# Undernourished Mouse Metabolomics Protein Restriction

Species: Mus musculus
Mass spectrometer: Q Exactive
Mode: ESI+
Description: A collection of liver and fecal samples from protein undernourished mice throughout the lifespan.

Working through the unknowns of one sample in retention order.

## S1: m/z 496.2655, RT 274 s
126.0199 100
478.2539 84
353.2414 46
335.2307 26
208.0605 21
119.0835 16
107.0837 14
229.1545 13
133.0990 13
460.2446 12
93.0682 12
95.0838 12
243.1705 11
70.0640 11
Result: Neutral losses: H2O to 478.2539, 2 H2O to 460.2446. Tentative formulas, best first: C20H44NNaO9P+ (score 0.20, explains 85%). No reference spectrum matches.

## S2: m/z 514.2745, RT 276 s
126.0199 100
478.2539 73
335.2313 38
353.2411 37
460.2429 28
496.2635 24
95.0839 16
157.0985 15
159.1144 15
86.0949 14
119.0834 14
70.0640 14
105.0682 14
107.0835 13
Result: Neutral losses: H2O to 496.2635, 2 H2O to 478.2539, 3 H2O to 460.2429. No formula scored well. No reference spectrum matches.

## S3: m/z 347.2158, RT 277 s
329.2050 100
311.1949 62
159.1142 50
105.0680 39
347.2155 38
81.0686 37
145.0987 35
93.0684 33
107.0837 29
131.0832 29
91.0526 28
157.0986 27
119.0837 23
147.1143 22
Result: Neutral losses: H2O to 329.2050, 2 H2O to 311.1949. No formula scored well. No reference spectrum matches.

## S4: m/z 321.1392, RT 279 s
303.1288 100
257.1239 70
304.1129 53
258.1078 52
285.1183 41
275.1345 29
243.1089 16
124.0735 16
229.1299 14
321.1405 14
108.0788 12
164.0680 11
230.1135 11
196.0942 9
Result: Neutral losses: NH3 to 304.1129, H2O to 303.1288, 2 H2O to 285.1183, CH2O2 + H2O to 257.1239. Tentative formulas, best first: C13H26N2O3PS+ (score 0.15, explains 61%). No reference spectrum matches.

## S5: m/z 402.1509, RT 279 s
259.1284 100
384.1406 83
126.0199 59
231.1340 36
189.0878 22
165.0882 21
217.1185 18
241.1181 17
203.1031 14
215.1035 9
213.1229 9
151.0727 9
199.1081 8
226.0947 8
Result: Best ion formula, uncertain: C19H25NNaO7+. This ion alone may not settle the call.

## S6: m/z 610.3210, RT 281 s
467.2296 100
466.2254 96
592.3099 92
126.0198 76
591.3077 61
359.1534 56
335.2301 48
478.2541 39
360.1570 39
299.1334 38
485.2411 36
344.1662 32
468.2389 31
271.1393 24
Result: Neutral losses: H2O to 592.3099. No formula scored well. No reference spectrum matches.

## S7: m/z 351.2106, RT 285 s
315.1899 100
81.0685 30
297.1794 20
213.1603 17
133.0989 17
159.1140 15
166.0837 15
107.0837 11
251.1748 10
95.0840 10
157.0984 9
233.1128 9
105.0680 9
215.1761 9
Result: Neutral losses: 2 H2O to 315.1899, 3 H2O to 297.1794. No formula scored well. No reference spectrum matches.

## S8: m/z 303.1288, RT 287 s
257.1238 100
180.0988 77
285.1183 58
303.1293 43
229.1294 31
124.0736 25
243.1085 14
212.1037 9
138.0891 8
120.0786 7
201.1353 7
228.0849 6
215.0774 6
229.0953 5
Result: Neutral losses: H2O to 285.1183, CH2O2 to 257.1238, C2H4O2 to 243.1085. Tentative formulas, best first: C10H23O10+ (score 0.81, explains 48%); C11H19N4O6+ (score 0.09, explains 97%). If right, neutral C10H22O10, [M+H]+. Assuming C10H23O10+: fragment formulas: 285.1183 C10H21O9+, 257.1238 C9H21O8+. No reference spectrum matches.
